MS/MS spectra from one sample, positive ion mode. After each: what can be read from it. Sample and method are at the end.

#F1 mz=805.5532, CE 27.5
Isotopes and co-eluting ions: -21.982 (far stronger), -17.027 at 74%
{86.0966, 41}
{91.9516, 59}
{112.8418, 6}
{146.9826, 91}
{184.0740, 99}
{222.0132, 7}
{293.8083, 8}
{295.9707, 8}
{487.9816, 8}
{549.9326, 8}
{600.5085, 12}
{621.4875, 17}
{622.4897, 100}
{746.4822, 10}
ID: Ion formula probably C44H80NNaO8P+. What was isolated is the M+1 isotope of that ion. Confidence 0.74. Observed at 567 s.

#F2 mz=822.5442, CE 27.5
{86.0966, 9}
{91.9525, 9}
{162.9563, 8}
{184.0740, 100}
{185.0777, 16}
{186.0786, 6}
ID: Ion formula probably C44H82KNO8P+. This ion alone may not settle the call. Confidence 0.52. The spectrum may be mixed. Observed at 568 s.
Peak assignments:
162.9563: C2H5KO4P+
86.0966: C5H12N+

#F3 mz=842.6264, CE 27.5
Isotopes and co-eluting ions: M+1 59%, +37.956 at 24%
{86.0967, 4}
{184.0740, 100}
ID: Ion formula probably C47H89NO9P+. Observed at 571 s.
Peak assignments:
184.0740: C5H15NO4P+
86.0967: C5H12N+

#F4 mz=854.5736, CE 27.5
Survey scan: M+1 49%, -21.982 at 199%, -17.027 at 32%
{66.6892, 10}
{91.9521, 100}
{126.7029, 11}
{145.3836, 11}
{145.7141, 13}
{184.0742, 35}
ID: Ion formula probably C48H82NNaO8P+. This scan alone may not settle the call. Some main peaks are unassigned, so the spectrum may be mixed. Observed at 571 s.

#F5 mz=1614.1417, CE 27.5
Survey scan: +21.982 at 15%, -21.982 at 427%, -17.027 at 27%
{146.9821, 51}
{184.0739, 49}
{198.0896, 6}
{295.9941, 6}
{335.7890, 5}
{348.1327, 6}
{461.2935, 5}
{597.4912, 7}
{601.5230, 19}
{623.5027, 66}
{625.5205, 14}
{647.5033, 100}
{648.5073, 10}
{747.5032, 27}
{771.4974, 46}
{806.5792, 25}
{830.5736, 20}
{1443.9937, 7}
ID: Composition C90H164N2NaO16P2+; not identified further. This ion alone may not settle the call. Some main peaks are unassigned, so the spectrum may be mixed. Observed at 571 s.

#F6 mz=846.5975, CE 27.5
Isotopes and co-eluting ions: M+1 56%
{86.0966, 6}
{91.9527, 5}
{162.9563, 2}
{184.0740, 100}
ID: Ion formula probably C49H85NO8P+. This scan alone may not settle the call. Confidence 0.80. Observed at 571 s.
Peak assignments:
184.0740: C5H15NO4P+
86.0966: C5H12N+

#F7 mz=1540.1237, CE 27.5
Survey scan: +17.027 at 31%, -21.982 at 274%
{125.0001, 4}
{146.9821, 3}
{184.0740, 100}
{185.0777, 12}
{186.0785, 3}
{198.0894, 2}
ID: Ion C86H161N2O16P2+, likely [2M+H]+ of C43H80NO8P; structure open. Likely class: Glycerophospholipids. This ion alone may not settle the call. Confidence 0.82. Observed at 572 s.
Peak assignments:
184.0740: C5H15NO4P+

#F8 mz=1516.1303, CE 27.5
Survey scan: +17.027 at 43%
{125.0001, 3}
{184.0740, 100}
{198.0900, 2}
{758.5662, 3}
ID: Probably PC 34:2, C42H80NO8P, as [2M+H]+. This ion alone may not settle the call. Confidence 0.81. Observed at 574 s.
Peak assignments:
184.0740: C5H15NO4P+

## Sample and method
Species: Mus musculus
Mass spectrometer: Thermo Q Exactive Orbitrap
This injection: treatment: vehicle; material: blood plasma; medium: linoleic acid-enriched diet; sample source: Plasma; chromatography: Reversed phase; Thermo Acclaim C30 (150 x 2.1mm,3um); diet: LA
Project: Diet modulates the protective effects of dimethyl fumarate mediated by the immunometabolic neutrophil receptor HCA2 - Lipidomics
